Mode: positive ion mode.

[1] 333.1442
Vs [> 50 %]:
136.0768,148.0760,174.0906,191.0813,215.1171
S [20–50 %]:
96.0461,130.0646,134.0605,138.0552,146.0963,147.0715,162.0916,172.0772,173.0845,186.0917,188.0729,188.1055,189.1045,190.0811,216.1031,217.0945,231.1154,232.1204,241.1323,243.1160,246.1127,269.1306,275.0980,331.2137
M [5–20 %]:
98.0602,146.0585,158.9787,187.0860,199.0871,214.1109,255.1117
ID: Tentative composition C17H21N2O5+. Estimated probability 0.52. It comes off at 3.7 min.
Assigned peaks: 269.1306 C16H17N2O2+ (loss of CH2O2 + H2O); 246.1127 C14H16NO3+ (loss of C3H5NO2); 243.1160 C14H15N2O2+ (loss of C3H6O3); 231.1154 C13H15N2O2+; 216.1031 C13H14NO2+; 215.1171 C13H15N2O+; 199.0871 C12H11N2O+; 191.0813 C10H11N2O2+; 189.1045 C11H13N2O+; 188.0729 C11H10NO2+; 187.0860 C11H11N2O+; 186.0917 C12H12NO+; 174.0906 C11H12NO+; 172.0772 C11H10NO+; 162.0916 C10H12NO+; 148.0760 C9H10NO+; 146.0963 C10H12N+; 138.0552 C7H8NO2+; 136.0768 C8H10NO+; 134.0605 C8H8NO+; 130.0646 C9H8N+; 98.0602 C5H8NO+; 96.0461 C5H6NO+

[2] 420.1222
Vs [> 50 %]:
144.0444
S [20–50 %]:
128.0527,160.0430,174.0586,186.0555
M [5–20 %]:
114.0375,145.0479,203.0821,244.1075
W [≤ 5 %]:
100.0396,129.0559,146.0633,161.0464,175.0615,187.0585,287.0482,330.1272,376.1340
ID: Likely Cc1onc(-c2ccccc2)c1C(=O)NC(C(=O)O)C1NC(C(=O)O)C(C)(C)S1 (C19H21N3O6S, [M+H]+). Class: Carboxylic acids and derivatives. Estimated probability 0.86. It comes off at 3.8 min.
Assigned peaks: 244.1075 C13H14N3O2+; 203.0821 C11H11N2O2+ (piece *NC(=O)c1c(-c2ccccc2)noc1C); 174.0586 C7H12NO2S+; 160.0430 C6H10NO2S+ (piece *C1NC(C(=O)O)C(C)(C)S1); 146.0633 C6H12NOS+; 144.0444 C9H6NO+; 128.0527 C6H10NS+; 114.0375 C5H8NS+; 100.0396 C4H6NO2+
Ranked candidates for C19H21N3O6S [M+H]+: Cc1onc(-c2ccccc2)c1C(=O)NC(C(=O)O)C1NC(C(=O)O)C(C)(C)S1: 0.86; other: 0.14

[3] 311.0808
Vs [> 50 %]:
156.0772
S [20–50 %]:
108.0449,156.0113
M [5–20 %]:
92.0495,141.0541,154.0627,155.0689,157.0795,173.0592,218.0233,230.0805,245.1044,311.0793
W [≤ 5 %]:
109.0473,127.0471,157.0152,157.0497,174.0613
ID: Likely Sulfadimethoxine, COc1cc(NS(=O)(=O)c2ccc(N)cc2)nc(OC)n1 (C12H14N4O4S, [M+H]+). Class: Benzene and substituted derivatives. Estimated probability 0.78. It comes off at 3.8 min.
Assigned peaks: 311.0793 C12H15N4O4S+ (precursor); 245.1044 C12H13N4O2+ (loss of H2O2S); 218.0233 C6H8N3O4S+ (piece *S(=O)(=O)Nc1cc(OC)nc(OC)n1); 156.0772 C6H10N3O2+ (piece *Nc1cc(OC)nc(OC)n1); 156.0113 C6H6NO2S+ (piece *S(=O)(=O)c1ccc(N)cc1); 154.0627 C6H8N3O2+ (piece *Nc1cc(OC)nc(OC)n1); 141.0541 C7H9O3+; 108.0449 C6H6NO+; 92.0495 C6H6N+ (piece *c1ccc(N)cc1)
Ranked candidates for C12H14N4O4S [M+H]+: Sulfadimethoxine, COc1cc(NS(=O)(=O)c2ccc(N)cc2)nc(OC)n1: 0.78; sulphamoprine, COc1cc(OC)nc(NS(=O)(=O)c2ccc(N)cc2)n1: 0.09; Sulfadoxine, COc1ncnc(NS(=O)(=O)c2ccc(N)cc2)c1OC: 0.05; other: 0.08

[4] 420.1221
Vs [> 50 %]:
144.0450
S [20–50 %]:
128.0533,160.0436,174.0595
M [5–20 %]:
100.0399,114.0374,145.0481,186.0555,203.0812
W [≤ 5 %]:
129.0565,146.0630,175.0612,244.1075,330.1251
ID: Likely Cc1onc(-c2ccccc2)c1C(=O)NC(C(=O)O)C1NC(C(=O)O)C(C)(C)S1 (C19H21N3O6S, [M+H]+). Class: Carboxylic acids and derivatives. Estimated probability 0.86. It comes off at 3.8 min.
Assigned peaks: 244.1075 C13H14N3O2+; 203.0812 C11H11N2O2+ (piece *NC(=O)c1c(-c2ccccc2)noc1C); 174.0595 C7H12NO2S+; 160.0436 C6H10NO2S+ (piece *C1NC(C(=O)O)C(C)(C)S1); 146.0630 C6H12NOS+; 144.0450 C9H6NO+; 128.0533 C6H10NS+; 114.0374 C5H8NS+; 100.0399 C4H6NO2+
Ranked candidates for C19H21N3O6S [M+H]+: Cc1onc(-c2ccccc2)c1C(=O)NC(C(=O)O)C1NC(C(=O)O)C(C)(C)S1: 0.86; other: 0.14

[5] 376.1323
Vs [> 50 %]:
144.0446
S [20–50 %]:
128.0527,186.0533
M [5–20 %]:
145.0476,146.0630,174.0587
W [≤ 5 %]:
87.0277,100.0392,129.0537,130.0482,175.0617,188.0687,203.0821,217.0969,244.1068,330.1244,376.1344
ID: [M+H]+ of C18H21N3O4S; best candidate, uncertain: Cc1onc(-c2ccccc2)c1C(=O)NCC1NC(C(=O)O)C(C)(C)S1. Class: Carboxylic acids and derivatives. Estimated probability 0.68. It comes off at 3.9 min.
Assigned peaks: 376.1344 C18H22N3O4S+ (precursor); 174.0587 C7H12NO2S+; 146.0630 C6H12NOS+; 144.0446 C9H6NO+; 128.0527 C6H10NS+
Ranked candidates for C18H21N3O4S [M+H]+: Cc1onc(-c2ccccc2)c1C(=O)NCC1NC(C(=O)O)C(C)(C)S1: 0.68; other: 0.32

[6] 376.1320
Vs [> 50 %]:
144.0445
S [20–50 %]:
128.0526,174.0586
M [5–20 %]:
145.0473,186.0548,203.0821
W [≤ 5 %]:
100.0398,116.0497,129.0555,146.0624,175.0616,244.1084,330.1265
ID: [M+H]+ of C18H21N3O4S; best candidate, uncertain: Cc1onc(-c2ccccc2)c1C(=O)NCC1NC(C(=O)O)C(C)(C)S1. Estimated probability 0.69. It comes off at 3.9 min.
Assigned peaks: 244.1084 C13H14N3O2+; 203.0821 C11H11N2O2+; 174.0586 C7H12NO2S+; 144.0445 C9H6NO+; 128.0526 C6H10NS+; 100.0398 C4H6NO2+
Ranked candidates for C18H21N3O4S [M+H]+: Cc1onc(-c2ccccc2)c1C(=O)NCC1NC(C(=O)O)C(C)(C)S1: 0.69; other: 0.31

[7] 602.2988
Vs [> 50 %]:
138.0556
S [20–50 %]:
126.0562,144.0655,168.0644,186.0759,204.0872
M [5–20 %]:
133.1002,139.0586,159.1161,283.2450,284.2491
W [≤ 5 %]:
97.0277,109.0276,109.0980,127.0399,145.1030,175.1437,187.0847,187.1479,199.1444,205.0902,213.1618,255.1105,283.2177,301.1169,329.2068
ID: Tentative composition C29H48NO10S+. Estimated probability 0.61. It comes off at 4.0 min.
Assigned peaks: 204.0872 C8H14NO5+; 186.0759 C8H12NO4+; 159.1161 C12H15+; 144.0655 C6H10NO3+; 138.0556 C7H8NO2+; 133.1002 C10H13+; 126.0562 C6H8NO2+

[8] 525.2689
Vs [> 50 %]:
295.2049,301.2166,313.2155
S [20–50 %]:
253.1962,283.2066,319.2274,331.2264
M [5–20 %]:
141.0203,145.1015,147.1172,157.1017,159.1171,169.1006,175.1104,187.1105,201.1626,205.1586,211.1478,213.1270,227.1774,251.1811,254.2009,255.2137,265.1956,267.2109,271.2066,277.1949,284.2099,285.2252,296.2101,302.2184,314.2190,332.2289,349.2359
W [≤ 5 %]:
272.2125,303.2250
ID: Likely formula C27H40O10 ([M+H]+, ion C27H41O10+). Class: Steroids and steroid derivatives. Estimated probability 0.79. It comes off at 4.0 min.
Assigned peaks: 349.2359 C21H33O4+; 331.2264 C21H31O3+; 319.2274 C20H31O3+; 313.2155 C21H29O2+; 301.2166 C20H29O2+; 295.2049 C21H27O+; 283.2066 C20H27O+; 277.1949 C21H25+; 271.2066 C19H27O+; 267.2109 C20H27+; 265.1956 C20H25+; 255.2137 C19H27+; 253.1962 C19H25+; 251.1811 C19H23+; 213.1270 C15H17O+; 211.1478 C16H19+; 205.1586 C14H21O+; 169.1006 C13H13+; 159.1171 C12H15+; 157.1017 C12H13+; 147.1172 C11H15+; 145.1015 C11H13+
Ranked candidates for C27H40O10 [M+H]+: CC12CC(=O)C3C(CCC4CC(O)CCC43C)C1CCC2C(=O)COC1OC(C(=O)O)C(O)C(O)C1O: 0.08; CC12CC(=O)C3C(CCC4CC(OC5OC(C(=O)O)C(O)C(O)C5O)CCC43C)C1CCC2C(=O)CO: 0.07; CC12CCC(=O)CC1CCC1C2CCC2(C)C1CCC2(O)C(=O)COC1OC(C(=O)O)C(O)C(O)C1O (in silico): 0.03; other: 0.82

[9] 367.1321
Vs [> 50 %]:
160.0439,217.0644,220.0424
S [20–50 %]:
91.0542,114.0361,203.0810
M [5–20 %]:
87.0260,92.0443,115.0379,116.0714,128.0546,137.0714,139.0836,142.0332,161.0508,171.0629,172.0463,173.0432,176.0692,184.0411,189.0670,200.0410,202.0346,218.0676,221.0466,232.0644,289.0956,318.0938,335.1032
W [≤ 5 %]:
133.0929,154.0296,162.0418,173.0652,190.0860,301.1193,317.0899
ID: Likely formula C17H22N2O5S ([M+H]+, ion C17H23N2O5S+). Estimated probability 0.78. It comes off at 4.1 min.
Assigned peaks: 301.1193 C16H17N2O4+ (loss of CH6OS); 232.0644 C9H14NO4S+; 220.0424 C11H10NO2S+; 203.0810 C11H11N2O2+; 202.0346 C11H8NOS+; 190.0860 C11H12NO2+; 189.0670 C10H9N2O2+; 184.0411 C11H6NO2+; 173.0652 C8H13O2S+; 173.0432 C11H9S+; 162.0418 C5H8NO5+; 160.0439 C6H10NO2S+; 142.0332 C6H8NOS+; 137.0714 C7H9N2O+; 128.0546 C6H10NS+; 116.0714 C5H10NO2+; 114.0361 C5H8NS+; 91.0542 C7H7+; 87.0260 C4H7S+
Ranked candidates for C17H22N2O5S [M+H]+: COC(=O)C(NC(=O)Cc1ccccc1)C1NC(C(=O)O)C(C)(C)S1: 0.47; other: 0.53

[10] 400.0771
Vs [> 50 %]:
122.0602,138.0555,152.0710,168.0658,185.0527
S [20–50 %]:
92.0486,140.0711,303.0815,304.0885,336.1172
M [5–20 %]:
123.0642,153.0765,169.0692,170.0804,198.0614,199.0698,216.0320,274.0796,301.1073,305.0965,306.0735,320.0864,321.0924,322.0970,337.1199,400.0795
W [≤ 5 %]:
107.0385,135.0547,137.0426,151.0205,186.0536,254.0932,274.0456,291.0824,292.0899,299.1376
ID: Likely COc1ccnc(CS(=O)(=O)c2nc3ccc(OC(F)F)cc3[nH]2)c1OC (C16H15F2N3O5S, [M+H]+). Estimated probability 0.80. It comes off at 4.1 min.
Assigned peaks: 400.0795 C16H16F2N3O5S+ (precursor); 336.1172 C16H16F2N3O3+ (loss of O2S); 135.0547 C7H7N2O+; 92.0486 C6H6N+
Ranked candidates for C16H15F2N3O5S [M+H]+: COc1ccnc(CS(=O)(=O)c2nc3ccc(OC(F)F)cc3[nH]2)c1OC: 0.80; other: 0.20

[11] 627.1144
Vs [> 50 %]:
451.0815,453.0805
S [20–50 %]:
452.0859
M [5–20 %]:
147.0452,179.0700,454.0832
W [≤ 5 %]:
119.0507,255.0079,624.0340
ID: Ranked ion formulas (unconfirmed): C31H24NaO13+, score 0.14. Mass differences fit C6H8O6 to 451.0815. It comes off at 4.2 min.

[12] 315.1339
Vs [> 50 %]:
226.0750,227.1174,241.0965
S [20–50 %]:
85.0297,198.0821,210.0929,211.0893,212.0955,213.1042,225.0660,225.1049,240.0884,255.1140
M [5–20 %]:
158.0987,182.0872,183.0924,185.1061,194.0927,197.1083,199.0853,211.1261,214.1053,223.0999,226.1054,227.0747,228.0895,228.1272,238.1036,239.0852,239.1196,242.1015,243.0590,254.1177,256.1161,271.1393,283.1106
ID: Likely formula C17H18N2O4 ([M+H]+, ion C17H19N2O4+). Estimated probability 0.88. It comes off at 4.3 min.
Assigned peaks: 283.1106 C16H15N2O3+ (loss of CH4O); 255.1140 C15H15N2O2+ (loss of C2H4O2); 254.1177 C16H16NO2+ (loss of CH3NO2); 241.0965 C14H13N2O2+ (loss of C3H6O2); 239.1196 C15H15N2O+ (loss of C2H4O3); 227.1174 C14H15N2O+ (loss of C3H4O3); 225.1049 C14H13N2O+ (loss of C3H6O3); 225.0660 C13H9N2O2+ (loss of C4H10O2); 213.1042 C13H13N2O+; 211.0893 C13H11N2O+; 210.0929 C14H12NO+; 197.1083 C13H13N2+; 183.0924 C12H11N2+; 85.0297 C4H5O2+

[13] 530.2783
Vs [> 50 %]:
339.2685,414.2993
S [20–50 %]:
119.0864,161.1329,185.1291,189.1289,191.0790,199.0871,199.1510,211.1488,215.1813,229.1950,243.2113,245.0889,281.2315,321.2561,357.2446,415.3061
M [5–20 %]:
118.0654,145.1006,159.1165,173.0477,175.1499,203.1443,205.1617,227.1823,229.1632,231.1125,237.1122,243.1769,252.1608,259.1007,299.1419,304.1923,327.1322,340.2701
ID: [M+H]+ of C26H43NO8S; best candidate, uncertain: glycodeoxycholic acid 3-sulfate, CC(CCC(=O)NCC(=O)O)C1CCC2C3CCC4CC(OS(=O)(=O)O)CCC4(C)C3CC(O)C12C. Class: Steroids and steroid derivatives. This scan alone may not settle the call. Estimated probability 0.51. It comes off at 4.6 min.
Assigned peaks: 415.3061 C23H43O6+; 339.2685 C24H35O+; 321.2561 C24H33+; 304.1923 C18H26NO3+; 281.2315 C18H33S+; 259.1007 C12H19O4S+; 252.1608 C14H22NO3+; 243.2113 C18H27+; 237.1122 C13H17O4+; 229.1950 C17H25+; 229.1632 C13H25OS+; 215.1813 C16H23+; 211.1488 C16H19+; 205.1617 C11H25OS+; 203.1443 C14H19O+; 199.1510 C12H23S+; 189.1289 C13H17O+; 175.1499 C13H19+; 161.1329 C12H17+; 159.1165 C12H15+; 145.1006 C11H13+; 119.0864 C9H11+; 118.0654 C8H8N+
Ranked candidates for C26H43NO8S [M+H]+: glycodeoxycholic acid 3-sulfate, CC(CCC(=O)NCC(=O)O)C1CCC2C3CCC4CC(OS(=O)(=O)O)CCC4(C)C3CC(O)C12C: 0.51; CC(CCC(=O)NCC(=O)O)C1CCC2C3C(O)CC4CC(OS(=O)(=O)O)CCC4(C)C3CCC12C: 0.08; glycochenodeoxycholic acid 7-sulfate, CC(CCC(=O)NCC(=O)O)C1CCC2C3C(OS(=O)(=O)O)CC4CC(O)CCC4(C)C3CCC12C: 0.04; other: 0.37

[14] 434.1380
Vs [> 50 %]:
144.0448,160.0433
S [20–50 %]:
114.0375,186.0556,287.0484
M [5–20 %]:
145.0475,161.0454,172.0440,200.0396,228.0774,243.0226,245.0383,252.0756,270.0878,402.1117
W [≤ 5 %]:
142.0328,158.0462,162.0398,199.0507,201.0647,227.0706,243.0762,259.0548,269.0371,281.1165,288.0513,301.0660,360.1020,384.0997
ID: Tentatively COC(=O)C(NC(=O)c1c(-c2ccccc2)noc1C)C1NC(C(=O)O)C(C)(C)S1 or a related isomer (C20H23N3O6S, [M+H]+). Estimated probability 0.52. It comes off at 4.6 min.
Assigned peaks: 402.1117 C19H20N3O5S+ (loss of CH4O); 270.0878 C14H12N3O3+; 245.0383 C12H9N2O2S+; 243.0226 C12H7N2O2S+; 228.0774 C12H10N3O2+; 200.0396 C8H10NO3S+; 172.0440 C7H10NO2S+; 160.0433 C6H10NO2S+; 144.0448 C9H6NO+; 114.0375 C5H8NS+
Ranked candidates for C20H23N3O6S [M+H]+: COC(=O)C(NC(=O)c1c(-c2ccccc2)noc1C)C1NC(C(=O)O)C(C)(C)S1: 0.27; other: 0.73

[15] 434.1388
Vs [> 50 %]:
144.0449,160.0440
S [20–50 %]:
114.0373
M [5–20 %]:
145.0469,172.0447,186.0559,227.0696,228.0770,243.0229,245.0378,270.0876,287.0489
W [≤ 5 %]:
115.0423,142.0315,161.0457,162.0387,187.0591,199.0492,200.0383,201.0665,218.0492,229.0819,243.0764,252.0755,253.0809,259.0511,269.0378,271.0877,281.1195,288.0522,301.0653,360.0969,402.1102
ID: Tentatively COC(=O)C(NC(=O)c1c(-c2ccccc2)noc1C)C1NC(C(=O)O)C(C)(C)S1 or a related isomer (C20H23N3O6S, [M+H]+). Class: Carboxylic acids and derivatives. Estimated probability 0.52. It comes off at 4.6 min.
Assigned peaks: 402.1102 C19H20N3O5S+ (loss of CH4O); 270.0876 C14H12N3O3+; 245.0378 C12H9N2O2S+; 243.0229 C12H7N2O2S+; 228.0770 C12H10N3O2+; 201.0665 C11H9N2O2+; 172.0447 C7H10NO2S+; 160.0440 C6H10NO2S+; 144.0449 C9H6NO+; 114.0373 C5H8NS+
Ranked candidates for C20H23N3O6S [M+H]+: COC(=O)C(NC(=O)c1c(-c2ccccc2)noc1C)C1NC(C(=O)O)C(C)(C)S1: 0.27; other: 0.73

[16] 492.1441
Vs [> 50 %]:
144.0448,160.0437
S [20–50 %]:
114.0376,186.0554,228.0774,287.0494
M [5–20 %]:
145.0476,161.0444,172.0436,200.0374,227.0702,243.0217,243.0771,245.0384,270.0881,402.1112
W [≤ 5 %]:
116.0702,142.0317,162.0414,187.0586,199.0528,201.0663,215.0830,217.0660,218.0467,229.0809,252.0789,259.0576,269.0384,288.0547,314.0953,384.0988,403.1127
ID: Tentative composition C22H26N3O8S+. Estimated probability 0.69. It comes off at 4.6 min.
Assigned peaks: 270.0881 C14H12N3O3+; 243.0771 C13H11N2O3+; 228.0774 C12H10N3O2+; 200.0374 C8H10NO3S+; 172.0436 C7H10NO2S+; 160.0437 C6H10NO2S+; 144.0448 C9H6NO+; 114.0376 C5H8NS+

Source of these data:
Source: Homo sapiens
Mass spectrometer: maXis
Material: plasma
Dataset: S aureus infection biomarkers
Keywords: GNPS, Metabolomics, plasma, human
